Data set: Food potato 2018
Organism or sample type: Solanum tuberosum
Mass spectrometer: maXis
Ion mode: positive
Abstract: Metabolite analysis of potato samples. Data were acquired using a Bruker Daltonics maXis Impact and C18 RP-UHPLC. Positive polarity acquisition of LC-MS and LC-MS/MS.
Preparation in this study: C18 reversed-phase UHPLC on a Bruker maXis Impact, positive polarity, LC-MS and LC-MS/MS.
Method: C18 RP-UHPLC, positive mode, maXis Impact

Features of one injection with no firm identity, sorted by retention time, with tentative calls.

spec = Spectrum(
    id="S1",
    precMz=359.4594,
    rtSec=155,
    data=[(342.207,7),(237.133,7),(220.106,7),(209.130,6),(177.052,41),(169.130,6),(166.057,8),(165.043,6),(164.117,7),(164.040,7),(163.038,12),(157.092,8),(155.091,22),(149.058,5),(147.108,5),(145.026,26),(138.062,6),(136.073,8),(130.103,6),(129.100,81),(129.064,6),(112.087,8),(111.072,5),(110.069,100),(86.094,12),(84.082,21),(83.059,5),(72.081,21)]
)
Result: By mass alone: 84.082 C5H10N+, 72.081 C4H10N+. Commonly read as 84.082 (lysine or pipecolate immonium), though other structures fit.

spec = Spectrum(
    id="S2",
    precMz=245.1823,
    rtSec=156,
    data=[(163.035,8),(156.076,13),(132.100,9,"C6H14NO2+"),(120.078,36),(110.070,23),(103.052,9,"C8H7+"),(91.053,4),(87.099,8),(86.095,100,"C5H12N+")]
)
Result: [M+H]+ of C12H24N2O3; probably H-Ile-Leu-OH, CCC(C)C(N)C(=O)NC(CC(C)C)C(=O)O or a near isomer. Class: Carboxylic acids and derivatives. (p = 0.76).
Candidates for C12H24N2O3 [M+H]+, with the chance of each: Leucylleucine, CC(C)CC(N)C(=O)NC(CC(C)C)C(=O)O 0.30; H-Leu-Ile-OH, CCC(C)C(NC(=O)C(N)CC(C)C)C(=O)O 0.08; H-Ile-Leu-OH, CCC(C)C(N)C(=O)NC(CC(C)C)C(=O)O 0.06; Isoleucylisoleucine, CCC(C)C(N)C(=O)NC(C(=O)O)C(C)CC 0.04; not listed 0.52

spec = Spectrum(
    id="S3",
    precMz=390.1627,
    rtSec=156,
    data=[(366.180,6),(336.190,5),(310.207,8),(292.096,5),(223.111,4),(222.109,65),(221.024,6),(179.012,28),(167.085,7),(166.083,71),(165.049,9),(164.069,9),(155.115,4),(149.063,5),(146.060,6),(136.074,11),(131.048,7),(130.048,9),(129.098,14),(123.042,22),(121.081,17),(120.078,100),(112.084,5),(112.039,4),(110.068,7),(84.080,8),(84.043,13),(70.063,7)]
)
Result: By mass alone: 84.080 C5H10N+, 70.063 C4H8N+. Formula candidates: C19H24N3O6+ (score 0.33, explains 81%).

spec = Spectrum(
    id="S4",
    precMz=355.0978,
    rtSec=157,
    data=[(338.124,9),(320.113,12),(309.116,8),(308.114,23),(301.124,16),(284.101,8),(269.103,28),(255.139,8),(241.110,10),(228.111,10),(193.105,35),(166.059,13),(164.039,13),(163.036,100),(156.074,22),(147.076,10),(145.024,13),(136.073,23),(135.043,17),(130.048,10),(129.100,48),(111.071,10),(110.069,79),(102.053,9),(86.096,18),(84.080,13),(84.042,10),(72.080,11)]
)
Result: By mass alone: 102.053 C4H8NO2+, 86.096 C5H12N+, 84.080 C5H10N+, 72.080 C4H10N+. Commonly read as 86.096 (leucine or isoleucine immonium), though other structures fit.

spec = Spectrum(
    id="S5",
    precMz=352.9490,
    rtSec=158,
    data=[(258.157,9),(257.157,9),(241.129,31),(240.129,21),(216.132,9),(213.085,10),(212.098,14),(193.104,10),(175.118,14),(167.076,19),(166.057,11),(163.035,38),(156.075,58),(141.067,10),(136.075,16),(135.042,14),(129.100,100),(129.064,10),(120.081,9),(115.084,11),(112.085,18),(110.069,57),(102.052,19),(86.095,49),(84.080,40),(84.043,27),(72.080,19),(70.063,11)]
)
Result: By mass alone: 115.084 C5H11N2O+, 102.052 C4H8NO2+, 86.095 C5H12N+, 84.080 C5H10N+, 72.080 C4H10N+, 70.063 C4H8N+. Commonly read as 86.095 (leucine or isoleucine immonium), 84.080 (lysine or pipecolate immonium), though other structures fit.

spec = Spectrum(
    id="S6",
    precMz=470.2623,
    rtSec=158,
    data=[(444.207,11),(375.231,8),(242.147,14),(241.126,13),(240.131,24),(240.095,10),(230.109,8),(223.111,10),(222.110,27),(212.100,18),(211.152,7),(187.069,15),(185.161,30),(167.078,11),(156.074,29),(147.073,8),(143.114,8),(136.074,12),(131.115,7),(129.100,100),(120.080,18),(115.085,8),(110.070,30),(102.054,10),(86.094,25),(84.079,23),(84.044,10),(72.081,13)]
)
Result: By mass alone: 147.073 C5H11N2O3+, 115.085 C5H11N2O+, 102.054 C4H8NO2+, 86.094 C5H12N+, 84.079 C5H10N+, 84.044 C4H6NO+, 72.081 C4H10N+. Commonly read as 86.094 (leucine or isoleucine immonium), 84.079 (lysine or pipecolate immonium), though other structures fit. Formula candidates: C26H36N3O5+ (score 0.10, explains 92%).

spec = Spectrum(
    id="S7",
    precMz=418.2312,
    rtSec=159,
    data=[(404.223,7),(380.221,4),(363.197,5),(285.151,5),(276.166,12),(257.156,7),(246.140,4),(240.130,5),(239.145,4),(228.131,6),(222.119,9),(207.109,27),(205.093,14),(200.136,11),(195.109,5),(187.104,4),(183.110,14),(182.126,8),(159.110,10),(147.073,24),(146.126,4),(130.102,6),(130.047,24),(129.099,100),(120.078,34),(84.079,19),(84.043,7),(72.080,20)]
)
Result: By mass alone: 84.079 C5H10N+, 72.080 C4H10N+. Commonly read as 84.079 (lysine or pipecolate immonium), though other structures fit.

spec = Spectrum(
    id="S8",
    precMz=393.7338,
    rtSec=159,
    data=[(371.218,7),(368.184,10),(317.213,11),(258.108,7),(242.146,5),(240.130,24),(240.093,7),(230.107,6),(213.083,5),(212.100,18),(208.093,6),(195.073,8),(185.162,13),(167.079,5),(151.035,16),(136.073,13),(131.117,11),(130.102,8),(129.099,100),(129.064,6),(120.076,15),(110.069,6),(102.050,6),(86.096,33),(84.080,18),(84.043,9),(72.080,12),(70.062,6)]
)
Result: By mass alone: 86.096 C5H12N+, 84.080 C5H10N+, 72.080 C4H10N+. Commonly read as 86.096 (leucine or isoleucine immonium), 84.080 (lysine or pipecolate immonium), though other structures fit.

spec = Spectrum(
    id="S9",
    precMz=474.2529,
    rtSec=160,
    data=[(474.253,70,"C25H36N3O6+ (precursor)"),(457.229,4),(310.208,3),(293.181,5,"C16H25N2O3+"),(236.124,10),(223.112,14),(222.109,100,"C12H16NO3+ from *CCCNC(=O)CCc1ccc(O)c(O)c1"),(165.052,10),(123.042,9)]
)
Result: Likely Di-dihydrocaffeoyl spermidine, O=C(CCc1ccc(O)c(O)c1)NCCCCNCCCNC(=O)CCc1ccc(O)c(O)c1 (C25H35N3O6, [M+H]+). Class: Phenols. (p = 0.80).
Candidates for C25H35N3O6 [M+H]+, with the chance of each: Di-dihydrocaffeoyl spermidine, O=C(CCc1ccc(O)c(O)c1)NCCCCNCCCNC(=O)CCc1ccc(O)c(O)c1 0.80; NCCCCN(CCCNC(=O)CCc1ccc(O)c(O)c1)C(=O)CCc1ccc(O)c(O)c1 0.06; NCCCNCCCCN(C(=O)CCc1ccc(O)c(O)c1)C(=O)CCc1ccc(O)c(O)c1 0.03; NCCCN(CCCCNC(=O)CCc1ccc(O)c(O)c1)C(=O)CCc1ccc(O)c(O)c1 0.03; not listed 0.08

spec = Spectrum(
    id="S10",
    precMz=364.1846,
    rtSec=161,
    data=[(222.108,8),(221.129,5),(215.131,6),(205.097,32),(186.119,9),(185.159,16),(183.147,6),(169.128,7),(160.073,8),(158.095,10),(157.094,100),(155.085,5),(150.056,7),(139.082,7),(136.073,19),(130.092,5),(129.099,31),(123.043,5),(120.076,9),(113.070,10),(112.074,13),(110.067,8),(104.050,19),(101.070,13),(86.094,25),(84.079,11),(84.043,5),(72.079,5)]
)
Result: By mass alone: 155.085 C12H11+, 113.070 C5H9N2O+, 101.070 C4H9N2O+, 86.094 C5H12N+, 84.079 C5H10N+, 72.079 C4H10N+. Commonly read as 86.094 (leucine or isoleucine immonium), though other structures fit.

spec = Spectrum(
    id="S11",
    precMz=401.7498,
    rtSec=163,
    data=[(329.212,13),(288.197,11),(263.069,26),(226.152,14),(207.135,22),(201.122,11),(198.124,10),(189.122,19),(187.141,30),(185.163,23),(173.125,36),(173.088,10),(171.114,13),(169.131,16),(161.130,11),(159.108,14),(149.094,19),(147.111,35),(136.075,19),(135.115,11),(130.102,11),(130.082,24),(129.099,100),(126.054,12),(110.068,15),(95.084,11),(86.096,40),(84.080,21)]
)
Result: By mass alone: 86.096 C5H12N+, 84.080 C5H10N+. Commonly read as 86.096 (leucine or isoleucine immonium), 84.080 (lysine or pipecolate immonium), though other structures fit.

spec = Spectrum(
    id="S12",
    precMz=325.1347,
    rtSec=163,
    data=[(307.122,6),(215.134,3),(192.083,8),(191.078,100,"C10H11N2O2+ from *n1c(=O)c(=O)[nH]c2cc(C)c(C)cc21"),(175.083,12,"C10H11N2O+"),(173.067,9),(147.088,11),(129.099,7),(120.080,5),(84.079,5,"C5H10N+")]
)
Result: Likely Quinoxalinedione + 2Methyl +, Cc1cc2[nH]c(=O)c(=O)n(CC(O)C(O)C(O)CO)c2cc1C (C15H20N2O6, [M+H]+). Class: Diazanaphthalenes. (p = 0.72).
Candidates for C15H20N2O6 [M+H]+, with the chance of each: Quinoxalinedione + 2Methyl +, Cc1cc2[nH]c(=O)c(=O)n(CC(O)C(O)C(O)CO)c2cc1C 0.72; Cc1cc2[nH]c(=O)c(=O)[nH]c2c(CC(O)C(O)C(O)CO)c1C 0.04; not listed 0.24

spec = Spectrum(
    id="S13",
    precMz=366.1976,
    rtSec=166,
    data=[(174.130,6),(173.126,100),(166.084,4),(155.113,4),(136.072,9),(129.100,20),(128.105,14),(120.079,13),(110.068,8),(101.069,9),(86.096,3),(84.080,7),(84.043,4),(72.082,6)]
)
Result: By mass alone: 101.069 C4H9N2O+, 84.080 C5H10N+.

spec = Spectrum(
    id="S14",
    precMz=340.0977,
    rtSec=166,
    data=[(338.230,7),(276.084,7,"C14H14NO5+ loss of CH2O2 + H2O"),(268.058,5,"C15H10NO4+ loss of H8O4"),(258.073,17,"C14H12NO4+ loss of CH6O4"),(248.087,4),(241.065,10),(240.062,75,"C14H10NO3+"),(230.077,15,"C13H12NO3+"),(222.054,5,"C14H8NO2+"),(216.062,20,"C12H10NO3+"),(214.081,11),(212.067,23,"C13H10NO2+"),(196.072,13,"C13H10NO+"),(186.087,4),(184.072,29,"C12H10NO+"),(174.052,5,"C10H8NO2+"),(156.074,6),(156.024,6),(146.057,10,"C9H8NO+"),(131.047,3),(129.100,10),(129.017,8,"C5H5O4+"),(121.083,4),(120.079,100),(119.047,6,"C8H7O+"),(110.070,9),(103.052,7,"C8H7+"),(86.096,5,"C5H12N+")]
)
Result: Tentatively O=C(O)CC(O)(CC(=O)O)C(=O)NC(Cc1ccccc1)C(=O)O or a related isomer (C15H17NO8, [M+H]+). Class: Carboxylic acids and derivatives. This scan alone may not settle the call. (p = 0.50).
Candidates for C15H17NO8 [M+H]+, with the chance of each: O=C(O)CC(O)(CC(=O)O)C(=O)NC(Cc1ccccc1)C(=O)O 0.33; O=C(O)CC(O)(CC(=O)NC(Cc1ccccc1)C(=O)O)C(=O)O 0.20; not listed 0.47

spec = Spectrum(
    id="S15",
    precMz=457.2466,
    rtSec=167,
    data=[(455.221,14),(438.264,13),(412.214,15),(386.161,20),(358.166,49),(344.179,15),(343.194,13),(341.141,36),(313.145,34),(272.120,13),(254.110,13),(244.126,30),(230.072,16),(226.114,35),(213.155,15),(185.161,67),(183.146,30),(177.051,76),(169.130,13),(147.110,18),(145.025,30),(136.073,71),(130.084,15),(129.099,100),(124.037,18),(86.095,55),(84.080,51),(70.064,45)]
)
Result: By mass alone: 147.110 C6H15N2O2+, 86.095 C5H12N+, 84.080 C5H10N+, 70.064 C4H8N+. Commonly read as 86.095 (leucine or isoleucine immonium), 84.080 (lysine or pipecolate immonium), 70.064 (proline immonium), though other structures fit.

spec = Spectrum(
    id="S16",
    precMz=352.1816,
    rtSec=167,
    data=[(279.105,3),(275.114,4),(254.117,5),(253.114,36,"C12H17N2O4+ loss of C5H9NO"),(235.105,5,"C12H15N2O3+"),(225.084,4,"C10H13N2O4+"),(207.109,16),(187.105,7,"C8H15N2O3+"),(167.086,5),(166.083,100,"C9H12NO2+"),(163.081,5),(159.110,33,"C7H15N2O2+"),(156.073,4),(152.067,8),(150.051,9),(149.057,4),(144.078,4),(136.074,6,"C8H10NO+"),(134.058,3),(130.063,5,"C9H8N+"),(129.100,9),(121.081,4),(120.078,82),(114.090,4,"C6H12NO+"),(110.070,7,"C5H8N3+"),(84.079,6,"C5H10N+"),(72.081,20,"C4H10N+")]
)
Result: Tentatively Val-Ser-Phe, CC(C)C(N)C(=O)NC(CO)C(=O)NC(Cc1ccccc1)C(=O)O or a related isomer (C17H25N3O5, [M+H]+). Class: Polypeptides. (p = 0.54).
Candidates for C17H25N3O5 [M+H]+, with the chance of each: Val-Ser-Phe, CC(C)C(N)C(=O)NC(CO)C(=O)NC(Cc1ccccc1)C(=O)O 0.54; not listed 0.46

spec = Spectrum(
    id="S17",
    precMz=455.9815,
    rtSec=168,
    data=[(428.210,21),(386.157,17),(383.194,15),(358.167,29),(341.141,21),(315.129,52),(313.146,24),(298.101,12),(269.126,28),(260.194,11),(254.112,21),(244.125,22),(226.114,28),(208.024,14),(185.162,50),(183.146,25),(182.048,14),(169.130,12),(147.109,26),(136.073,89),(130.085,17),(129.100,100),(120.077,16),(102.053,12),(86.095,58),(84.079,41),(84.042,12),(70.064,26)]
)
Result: By mass alone: 102.053 C4H8NO2+, 86.095 C5H12N+, 84.079 C5H10N+, 70.064 C4H8N+. Commonly read as 86.095 (leucine or isoleucine immonium), 84.079 (lysine or pipecolate immonium), 70.064 (proline immonium), though other structures fit.

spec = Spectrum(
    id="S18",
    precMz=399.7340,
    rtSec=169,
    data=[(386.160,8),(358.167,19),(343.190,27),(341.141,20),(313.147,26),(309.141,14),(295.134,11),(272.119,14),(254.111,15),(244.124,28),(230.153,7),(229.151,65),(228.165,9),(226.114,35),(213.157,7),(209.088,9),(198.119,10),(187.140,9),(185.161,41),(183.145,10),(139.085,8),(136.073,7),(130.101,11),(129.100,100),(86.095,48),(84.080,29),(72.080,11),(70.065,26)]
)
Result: By mass alone: 86.095 C5H12N+, 84.080 C5H10N+, 72.080 C4H10N+, 70.065 C4H8N+. Commonly read as 86.095 (leucine or isoleucine immonium), 84.080 (lysine or pipecolate immonium), 70.065 (proline immonium), though other structures fit.

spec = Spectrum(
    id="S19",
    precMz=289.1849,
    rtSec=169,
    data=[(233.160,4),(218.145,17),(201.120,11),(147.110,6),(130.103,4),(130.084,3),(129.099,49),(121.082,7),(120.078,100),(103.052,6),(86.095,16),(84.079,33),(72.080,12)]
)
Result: By mass alone: 147.110 C6H15N2O2+, 86.095 C5H12N+, 84.079 C5H10N+, 72.080 C4H10N+. Commonly read as 86.095 (leucine or isoleucine immonium), 84.079 (lysine or pipecolate immonium), though other structures fit. Formula candidates: C12H25N4O4+ (score 0.25, explains 79%).
